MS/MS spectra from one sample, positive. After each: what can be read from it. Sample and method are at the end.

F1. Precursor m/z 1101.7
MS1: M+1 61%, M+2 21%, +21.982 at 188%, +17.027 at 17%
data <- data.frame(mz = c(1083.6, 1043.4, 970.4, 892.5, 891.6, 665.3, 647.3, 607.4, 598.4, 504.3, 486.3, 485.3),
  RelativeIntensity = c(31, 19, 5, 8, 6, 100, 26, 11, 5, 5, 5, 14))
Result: [M+H]+ of C60H92N8O11; a weak lead is Aureobasidin A, CCC(C)C1NC(=O)C2CCCN2C(=O)C(Cc2ccccc2)N(C)C(=O)C(Cc2ccccc2)NC(=O)C(C(C)C)N(C)C(=O)C(C(C)CC)OC(=O)C(C(C)(C)O)N(C)C(=O)C(CC(C)C)NC(=O)C(C(C)C)N(C)C1=O or something close to it. Confidence 0.56. RT = 1.6 min Energy setting: 35.
Chance of each structure for C60H92N8O11 [M+H]+: Aureobasidin A, CCC(C)C1NC(=O)C2CCCN2C(=O)C(Cc2ccccc2)N(C)C(=O)C(Cc2ccccc2)NC(=O)C(C(C)C)N(C)C(=O)C(C(C)CC)OC(=O)C(C(C)(C)O)N(C)C(=O)C(CC(C)C)NC(=O)C(C(C)C)N(C)C1=O, p=0.56; something else, p=0.44

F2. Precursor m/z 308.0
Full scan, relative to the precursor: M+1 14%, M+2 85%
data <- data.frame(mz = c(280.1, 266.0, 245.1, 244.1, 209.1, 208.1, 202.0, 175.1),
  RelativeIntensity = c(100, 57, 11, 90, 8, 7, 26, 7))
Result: Likely inorganic or metal-containing ion. This scan alone may not settle the call. Confidence 0.78. RT = 1.7 min Energy setting: 35.

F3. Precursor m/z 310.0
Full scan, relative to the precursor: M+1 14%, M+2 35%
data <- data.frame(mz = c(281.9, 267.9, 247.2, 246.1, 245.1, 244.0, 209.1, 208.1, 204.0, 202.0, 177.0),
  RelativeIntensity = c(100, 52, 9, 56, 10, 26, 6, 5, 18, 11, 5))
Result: Likely inorganic or metal-containing ion. This scan alone may not settle the call. Confidence 0.78. RT = 1.5 min Energy setting: 35.

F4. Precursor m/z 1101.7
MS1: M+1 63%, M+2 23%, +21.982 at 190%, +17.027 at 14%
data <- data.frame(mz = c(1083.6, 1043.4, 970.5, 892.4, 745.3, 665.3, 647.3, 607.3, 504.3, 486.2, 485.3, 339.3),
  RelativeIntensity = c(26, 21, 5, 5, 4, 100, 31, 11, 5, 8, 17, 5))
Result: [M+H]+ of C60H92N8O11; a weak lead is Aureobasidin A, CCC(C)C1NC(=O)C2CCCN2C(=O)C(Cc2ccccc2)N(C)C(=O)C(Cc2ccccc2)NC(=O)C(C(C)C)N(C)C(=O)C(C(C)CC)OC(=O)C(C(C)(C)O)N(C)C(=O)C(CC(C)C)NC(=O)C(C(C)C)N(C)C1=O or something close to it. This scan alone may not settle the call. Confidence 0.52. RT = 1.6 min Energy setting: 35.
Chance of each structure for C60H92N8O11 [M+H]+: Aureobasidin A, CCC(C)C1NC(=O)C2CCCN2C(=O)C(Cc2ccccc2)N(C)C(=O)C(Cc2ccccc2)NC(=O)C(C(C)C)N(C)C(=O)C(C(C)CC)OC(=O)C(C(C)(C)O)N(C)C(=O)C(CC(C)C)NC(=O)C(C(C)C)N(C)C1=O, p=0.52; CCC(C)C1OC(=O)C(C(C)(C)O)N(C)C(=O)C(CC(C)C)NC(=O)C(C(C)C)N(C)C(=O)C(CC(C)C)NC(=O)C2CCCN2C(=O)C(Cc2ccccc2)N(C)C(=O)C(Cc2ccccc2)NC(=O)C(C(C)C)N(C)C1=O, p=0.09; CCC(C)C1NC(=O)C2CCCN2C(=O)C(Cc2ccccc2)N(C)C(=O)C(Cc2ccccc2)NC(=O)C(C(C)C)N(C)C(=O)C(C(C)CC)OC(=O)C(C(O)CC)N(C)C(=O)C(CC(C)C)NC(=O)C(C(C)C)N(C)C1=O, p=0.04; CCC(C)C1N=C(O)C2CCCN2C(=O)C(C(O)c2ccccc2)N(C)C(=O)C(Cc2ccccc2)N=C(O)C(C(C)C)N(C)C(=O)C(C(C)CC)OC(=O)C(C(C)C)N(C)C(=O)C(CC(C)C)N=C(O)C(C(C)C)N(C)C1=O, p=0.03; CCC(C)C1NC(=O)C2CCN(C2)C(=O)C(Cc2ccccc2)N(C)C(=O)C(Cc2ccccc2)NC(=O)C(C(C)C)N(C)C(=O)C(C(C)CC)OC(=O)C(C(C)(C)O)N(C)C(=O)C(CC(C)C)NC(=O)C(C(C)C)N(C)C1=O, p=0.03; something else, p=0.29

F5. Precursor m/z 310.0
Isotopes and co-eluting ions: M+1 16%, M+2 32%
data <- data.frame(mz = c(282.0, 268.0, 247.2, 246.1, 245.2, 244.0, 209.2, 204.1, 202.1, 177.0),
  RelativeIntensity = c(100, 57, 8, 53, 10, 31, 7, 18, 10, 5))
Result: Likely inorganic or metal-containing ion. This scan alone may not settle the call. Confidence 0.78. RT = 1.6 min Energy setting: 35.

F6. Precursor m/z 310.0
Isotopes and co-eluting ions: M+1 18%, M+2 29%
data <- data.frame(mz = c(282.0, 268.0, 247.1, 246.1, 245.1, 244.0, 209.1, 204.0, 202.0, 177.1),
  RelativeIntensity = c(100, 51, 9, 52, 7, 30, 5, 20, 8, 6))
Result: Likely inorganic or metal-containing ion. This scan alone may not settle the call. Confidence 0.78. RT = 1.7 min Energy setting: 35.

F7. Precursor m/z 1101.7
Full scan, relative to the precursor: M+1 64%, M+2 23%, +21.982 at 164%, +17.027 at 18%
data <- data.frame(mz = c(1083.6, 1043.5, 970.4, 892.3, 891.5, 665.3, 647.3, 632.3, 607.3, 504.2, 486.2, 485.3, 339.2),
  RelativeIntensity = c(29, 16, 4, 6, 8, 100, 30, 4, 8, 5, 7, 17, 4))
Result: [M+H]+ of C60H92N8O11; a weak lead is Aureobasidin A, CCC(C)C1NC(=O)C2CCCN2C(=O)C(Cc2ccccc2)N(C)C(=O)C(Cc2ccccc2)NC(=O)C(C(C)C)N(C)C(=O)C(C(C)CC)OC(=O)C(C(C)(C)O)N(C)C(=O)C(CC(C)C)NC(=O)C(C(C)C)N(C)C1=O or something close to it. This scan alone may not settle the call. Confidence 0.52. RT = 1.5 min Energy setting: 35.
Chance of each structure for C60H92N8O11 [M+H]+: Aureobasidin A, CCC(C)C1NC(=O)C2CCCN2C(=O)C(Cc2ccccc2)N(C)C(=O)C(Cc2ccccc2)NC(=O)C(C(C)C)N(C)C(=O)C(C(C)CC)OC(=O)C(C(C)(C)O)N(C)C(=O)C(CC(C)C)NC(=O)C(C(C)C)N(C)C1=O, p=0.52; CCC(C)C1OC(=O)C(C(C)(C)O)N(C)C(=O)C(CC(C)C)NC(=O)C(C(C)C)N(C)C(=O)C(CC(C)C)NC(=O)C2CCCN2C(=O)C(Cc2ccccc2)N(C)C(=O)C(Cc2ccccc2)NC(=O)C(C(C)C)N(C)C1=O, p=0.09; CCC(C)C1NC(=O)C2CCCN2C(=O)C(Cc2ccccc2)N(C)C(=O)C(Cc2ccccc2)NC(=O)C(C(C)C)N(C)C(=O)C(C(C)CC)OC(=O)C(C(O)CC)N(C)C(=O)C(CC(C)C)NC(=O)C(C(C)C)N(C)C1=O, p=0.04; CCC(C)C1N=C(O)C2CCCN2C(=O)C(C(O)c2ccccc2)N(C)C(=O)C(Cc2ccccc2)N=C(O)C(C(C)C)N(C)C(=O)C(C(C)CC)OC(=O)C(C(C)C)N(C)C(=O)C(CC(C)C)N=C(O)C(C(C)C)N(C)C1=O, p=0.03; CCC(C)C1NC(=O)C2CCN(C2)C(=O)C(Cc2ccccc2)N(C)C(=O)C(Cc2ccccc2)NC(=O)C(C(C)C)N(C)C(=O)C(C(C)CC)OC(=O)C(C(C)(C)O)N(C)C(=O)C(CC(C)C)NC(=O)C(C(C)C)N(C)C1=O, p=0.03; something else, p=0.29

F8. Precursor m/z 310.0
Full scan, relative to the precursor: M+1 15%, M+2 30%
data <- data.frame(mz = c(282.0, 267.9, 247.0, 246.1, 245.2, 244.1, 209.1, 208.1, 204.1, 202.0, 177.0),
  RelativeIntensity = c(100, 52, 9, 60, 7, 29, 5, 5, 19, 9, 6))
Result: Likely inorganic or metal-containing ion. This scan alone may not settle the call. Confidence 0.78. RT = 1.6 min Energy setting: 35.

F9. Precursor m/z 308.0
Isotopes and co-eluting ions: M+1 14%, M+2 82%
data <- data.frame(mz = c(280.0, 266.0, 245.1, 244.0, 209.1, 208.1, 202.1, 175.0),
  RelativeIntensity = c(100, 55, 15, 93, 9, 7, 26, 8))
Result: Likely inorganic or metal-containing ion. This scan alone may not settle the call. Confidence 0.78. RT = 1.6 min Energy setting: 35.

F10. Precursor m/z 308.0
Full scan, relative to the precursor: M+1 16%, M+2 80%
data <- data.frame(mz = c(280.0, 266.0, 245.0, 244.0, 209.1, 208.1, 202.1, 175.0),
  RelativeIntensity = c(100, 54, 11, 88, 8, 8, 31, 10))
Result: Likely inorganic or metal-containing ion. This scan alone may not settle the call. Confidence 0.78. RT = 1.6 min Energy setting: 35.

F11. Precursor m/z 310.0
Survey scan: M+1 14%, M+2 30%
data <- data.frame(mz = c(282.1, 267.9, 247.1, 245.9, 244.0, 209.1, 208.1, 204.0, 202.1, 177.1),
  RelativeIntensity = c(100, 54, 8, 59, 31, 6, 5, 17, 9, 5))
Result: Likely inorganic or metal-containing ion. This scan alone may not settle the call. Confidence 0.78. RT = 1.5 min Energy setting: 35.

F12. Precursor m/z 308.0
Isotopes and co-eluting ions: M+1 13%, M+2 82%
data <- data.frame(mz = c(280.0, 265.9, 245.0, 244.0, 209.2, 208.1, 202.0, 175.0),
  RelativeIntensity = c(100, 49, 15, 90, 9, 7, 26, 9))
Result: Likely inorganic or metal-containing ion. This scan alone may not settle the call. Confidence 0.78. RT = 1.5 min Energy setting: 35.

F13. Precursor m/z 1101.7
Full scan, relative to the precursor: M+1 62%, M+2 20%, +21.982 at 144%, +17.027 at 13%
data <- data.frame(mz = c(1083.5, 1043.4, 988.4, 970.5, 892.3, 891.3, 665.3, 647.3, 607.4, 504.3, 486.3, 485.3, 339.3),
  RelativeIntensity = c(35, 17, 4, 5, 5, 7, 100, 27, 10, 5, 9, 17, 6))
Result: [M+H]+ of C60H92N8O11; a weak lead is Aureobasidin A, CCC(C)C1NC(=O)C2CCCN2C(=O)C(Cc2ccccc2)N(C)C(=O)C(Cc2ccccc2)NC(=O)C(C(C)C)N(C)C(=O)C(C(C)CC)OC(=O)C(C(C)(C)O)N(C)C(=O)C(CC(C)C)NC(=O)C(C(C)C)N(C)C1=O or something close to it. Confidence 0.56. RT = 1.6 min Energy setting: 35.
Chance of each structure for C60H92N8O11 [M+H]+: Aureobasidin A, CCC(C)C1NC(=O)C2CCCN2C(=O)C(Cc2ccccc2)N(C)C(=O)C(Cc2ccccc2)NC(=O)C(C(C)C)N(C)C(=O)C(C(C)CC)OC(=O)C(C(C)(C)O)N(C)C(=O)C(CC(C)C)NC(=O)C(C(C)C)N(C)C1=O, p=0.56; something else, p=0.44

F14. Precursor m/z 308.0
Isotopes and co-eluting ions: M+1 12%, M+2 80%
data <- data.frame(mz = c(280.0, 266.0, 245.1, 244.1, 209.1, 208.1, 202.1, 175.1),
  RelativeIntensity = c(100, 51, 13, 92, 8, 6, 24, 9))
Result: Likely inorganic or metal-containing ion. This scan alone may not settle the call. Confidence 0.78. RT = 1.6 min Energy setting: 35.

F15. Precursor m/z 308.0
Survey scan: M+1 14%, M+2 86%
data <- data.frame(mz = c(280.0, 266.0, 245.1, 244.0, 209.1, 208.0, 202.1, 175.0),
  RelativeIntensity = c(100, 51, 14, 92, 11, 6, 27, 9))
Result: Likely inorganic or metal-containing ion. This scan alone may not settle the call. Confidence 0.78. RT = 1.5 min Energy setting: 35.

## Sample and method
Study organism: Brassica oleracea var. capitata
Mass spectrometer: LTQ-FT (Thermo Fisher Scientific)
This injection: cultivar: T-767; organism: Brassica oleracea var. capitata; tissue: leaf
Dataset: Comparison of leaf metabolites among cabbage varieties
